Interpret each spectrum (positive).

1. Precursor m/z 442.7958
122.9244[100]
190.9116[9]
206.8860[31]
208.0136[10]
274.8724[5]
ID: Likely inorganic or metal-containing ion. Confidence 0.80. Retention 4.6 min.

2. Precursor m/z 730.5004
81.0701[19] [C6H9+]
91.0543[5] [C7H7+]
93.0699[14] [C7H9+]
95.0857[13] [C7H11+]
105.0696[5] [C8H9+]
107.0855[9] [C8H11+]
133.1009[8] [C10H13+]
135.1171[9] [C10H15+]
147.1168[8] [C11H15+]
149.1326[8] [C11H17+]
151.1117[15] [C10H15O+]
161.1327[10] [C12H17+]
179.1431[13] [C12H19O+]
277.2158[60] [C18H29O2+]
278.2188[9]
295.2260[11] [C18H31O3+]
589.4816[100] [C37H65O5+]
590.4866[49]
ID: Ion formula probably C39H73NO9P+. Confidence 0.86. Retention 3.8 min.

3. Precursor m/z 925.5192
81.0701[12] [C6H9+]
93.0697[4]
95.0854[16] [C7H11+]
109.1015[5] [C8H13+]
121.1013[3]
148.9214[3]
155.0101[5] [C3H8O5P+]
337.2734[100] [C21H37O3+]
338.2748[20]
ID: Likely DLCL 36:4, CCCCCC=CC=CCCCCCCCCC(=O)OCC(O)COP(=O)(O)OCC(O)COP(=O)(O)OCC(O)COC(=O)CCCCCCCCC=CC=CCCCCC or a close isomer (C45H82O15P2, [M+H]+). Confidence 0.71. Retention 4.0 min.
Structure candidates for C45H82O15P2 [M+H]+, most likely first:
  DLCL 36:4, CCCCCC=CC=CCCCCCCCCC(=O)OCC(O)COP(=O)(O)OCC(O)COP(=O)(O)OCC(O)COC(=O)CCCCCCCCC=CC=CCCCCC (38%)
  something else (62%)

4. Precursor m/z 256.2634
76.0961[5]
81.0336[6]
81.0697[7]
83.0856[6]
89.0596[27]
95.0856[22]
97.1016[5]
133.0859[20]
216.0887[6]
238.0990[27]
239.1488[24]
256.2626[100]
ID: Ion formula probably C16H34NO+. This ion alone may not settle the call. Retention 3.5 min.

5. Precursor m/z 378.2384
81.9877[5]
86.0965[36] [C5H12N+]
93.9201[5]
109.0811[5]
115.0924[5]
120.0809[100] [C8H10N+]
121.0846[8]
195.0582[6]
219.1504[7]
227.8448[5]
231.1688[7]
233.1645[60] [C14H21N2O+]
234.1675[7]
245.9555[5]
261.1597[22] [C15H21N2O2+]
300.2682[6]
ID: [M+H]+ of C20H31N3O4; a weak lead is Ile-Phe-Val, CCC(C)C(N)C(=O)NC(Cc1ccccc1)C(=O)NC(C(=O)O)C(C)C or something close to it. Confidence 0.53. Retention 3.7 min.
Structure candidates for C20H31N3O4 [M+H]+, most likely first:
  Ile-Phe-Val, CCC(C)C(N)C(=O)NC(Cc1ccccc1)C(=O)NC(C(=O)O)C(C)C (53%)
  something else (47%)

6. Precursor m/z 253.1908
79.9023[4]
87.0439[5] [C4H7O2+]
122.0962[8] [C8H12N+]
129.1084[5]
137.0645[7]
152.1887[5]
155.1066[100] [C9H15O2+ (C5H10N2 lost)]
156.1099[7]
167.8769[5]
218.1553[8]
221.1656[9] [C13H21N2O+ (CH4O lost)]
236.1641[27] [C14H22NO2+ (NH3 lost)]
253.1909[90] [C14H25N2O2+ precursor]
ID: Ion formula probably C14H25N2O2+. Confidence 0.85. Retention 3.7 min.

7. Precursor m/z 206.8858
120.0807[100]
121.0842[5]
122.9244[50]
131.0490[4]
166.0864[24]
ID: No annotation. Retention 4.7 min.

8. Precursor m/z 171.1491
83.0857[5] [C6H11+ (C3H8N2O lost)]
89.0709[28] [C3H9N2O+ (C6H10 lost)]
100.1120[100] [C6H14N+ (C3H5NO lost)]
101.1155[8]
128.1433[5] [C8H18N+ (HNCO lost)]
130.1590[14]
148.9772[9]
171.1492[51] [C9H19N2O+ precursor]
ID: Ion C9H19N2O+, likely [M+H]+ of C9H18N2O; structure open. Confidence 0.84. Retention 3.7 min.
Structure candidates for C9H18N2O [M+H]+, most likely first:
  2-amino-N-cyclohexylpropanamide, CC(N)C(=O)NC1CCCCC1 (11%)
  1-Cyclohexyl-3-ethylurea, CCNC(=O)NC1CCCCC1 (11%)
  something else (78%)

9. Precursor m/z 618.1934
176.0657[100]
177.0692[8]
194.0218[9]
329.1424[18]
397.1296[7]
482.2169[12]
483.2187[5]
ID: Ranked ion formulas (unconfirmed): C29H36N3O8S2+ (score 0.14, explains 94%). Retention 4.6 min.

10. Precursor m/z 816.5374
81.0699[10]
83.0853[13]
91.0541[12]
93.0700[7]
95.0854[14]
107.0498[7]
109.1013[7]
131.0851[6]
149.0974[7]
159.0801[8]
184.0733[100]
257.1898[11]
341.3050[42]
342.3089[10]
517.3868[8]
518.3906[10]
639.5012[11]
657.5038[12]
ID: Low-mass fragments fit 131.0851 C10H11+, 109.1013 C8H13+, 95.0854 C7H11+, 93.0700 C7H9+, 91.0541 C7H7+, 83.0853 C6H11+, 81.0699 C6H9+. Retention 3.8 min.

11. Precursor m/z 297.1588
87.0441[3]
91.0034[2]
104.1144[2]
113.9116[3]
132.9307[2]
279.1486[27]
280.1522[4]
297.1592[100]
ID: Ranked ion formulas (unconfirmed): C18H21N2O2+ (score 0.72, explains 46%). Top candidate: [M+H]+ of C18H20N2O2. If C18H21N2O2+: main product ions: 279.1486 C18H19N2O+, 87.0441 C4H7O2+. Mass differences fit H2O to 279.1486. Retention 3.4 min.

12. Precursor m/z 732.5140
79.0544[7] [C6H7+]
81.0699[34] [C6H9+]
83.0856[13] [C6H11+]
85.1012[13] [C6H13+]
93.0698[16] [C7H9+]
95.0856[50] [C7H11+]
97.1011[14] [C7H13+]
107.0854[14] [C8H11+]
109.1010[28] [C8H13+]
121.1011[17] [C9H13+]
135.1165[16] [C10H15+]
183.1381[12] [C11H19O2+]
279.2321[14] [C18H31O2+]
313.2729[21] [C19H37O3+]
573.4887[37] [C37H65O4+]
574.4875[21]
591.4947[100]
592.4999[50]
ID: Ion formula probably C39H75NO9P+. This ion alone may not settle the call. Confidence 0.87. Retention 3.8 min.

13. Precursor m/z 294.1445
83.0605[14] [C4H7N2+]
84.0444[11] [C4H6NO+]
120.0807[100] [C8H10N+]
148.0602[4] [C5H10NO4+]
166.0863[18] [C9H12NO2+]
231.1128[15] [C13H15N2O2+ (CH5NO2 lost)]
276.1335[22] [C14H18N3O3+ (H2O lost)]
277.1155[4]
ID: [M+H]+ of C14H19N3O4; a weak lead is Gln-Phe, NC(=O)CCC(N)C(=O)NC(Cc1ccccc1)C(=O)O or something close to it. Confidence 0.68. Retention 5.0 min.
Structure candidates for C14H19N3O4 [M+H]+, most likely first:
  Gln-Phe, NC(=O)CCC(N)C(=O)NC(Cc1ccccc1)C(=O)O (68%)
  something else (32%)

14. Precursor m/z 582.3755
78.0905[6]
81.0700[7] [C6H9+]
85.1012[10] [C6H13+]
88.0394[66] [C3H6NO2+]
95.0854[9] [C7H11+]
98.9840[7] [H4O4P+]
106.0497[28] [C3H8NO3+]
117.1096[6]
155.0103[32] [C3H8O5P+]
173.0222[7]
184.0734[14] [C5H15NO4P+]
397.3670[100] [C25H49O3+]
398.3705[44]
467.3258[7]
477.3377[9]
ID: Tentatively the lipid LPS 22:0 (C28H56NO9P, [M+H]+). Confidence 0.54. Retention 4.4 min.

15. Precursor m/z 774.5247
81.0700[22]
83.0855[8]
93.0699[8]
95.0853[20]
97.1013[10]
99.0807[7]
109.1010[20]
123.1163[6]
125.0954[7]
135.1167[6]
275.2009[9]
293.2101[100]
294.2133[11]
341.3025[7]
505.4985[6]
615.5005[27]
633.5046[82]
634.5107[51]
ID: Mass differences fit C2H8NO4P to 633.5046. Low-mass fragments fit 135.1167 C10H15+, 123.1163 C9H15+, 109.1010 C8H13+, 99.0807 C6H11O+, 97.1013 C7H13+, 95.0853 C7H11+, 93.0699 C7H9+, 83.0855 C6H11+, 81.0700 C6H9+. Retention 3.7 min.

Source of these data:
Organism: Homo sapiens
Mass spectrometer: Q Exactive
Study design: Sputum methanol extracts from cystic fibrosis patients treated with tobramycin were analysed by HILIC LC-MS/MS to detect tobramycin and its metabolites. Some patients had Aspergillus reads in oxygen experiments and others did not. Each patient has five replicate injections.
This injection: clinical group: cystic fibrosis; treatment: tobramycin; material: sputum; extract: methanol, then water/methanol 4:1; method: HILIC positive DDA Q Exactive
Dataset: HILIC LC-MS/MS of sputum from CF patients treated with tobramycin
